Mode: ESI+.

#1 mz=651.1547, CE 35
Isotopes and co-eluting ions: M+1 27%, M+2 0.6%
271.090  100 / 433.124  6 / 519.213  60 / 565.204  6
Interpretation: Ion formula probably C29H31O17+. This scan alone may not settle the call. Some main peaks are unassigned, so the spectrum may be mixed. RT = 51.5 min

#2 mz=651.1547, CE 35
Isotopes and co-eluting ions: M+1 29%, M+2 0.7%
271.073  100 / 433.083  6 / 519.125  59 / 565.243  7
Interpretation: Ion formula probably C29H31O17+. This scan alone may not settle the call. RT = 51.5 min

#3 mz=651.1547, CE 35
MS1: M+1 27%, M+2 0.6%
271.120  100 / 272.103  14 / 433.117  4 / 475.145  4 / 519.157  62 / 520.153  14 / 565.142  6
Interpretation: Ion formula probably C29H31O17+. This scan alone may not settle the call. RT = 51.5 min

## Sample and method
Listed for the study as a whole: Petroselinum crispum, blank sample
Mass spectrometer: LTQ-FT (Thermo Fisher Scientific)
Sample metadata: treatment: cultivation shelf grown; tissue: shoot; cultivar: Paramount; organism: Petroselinum crispum
Data set: LC-MS analysis of parsley
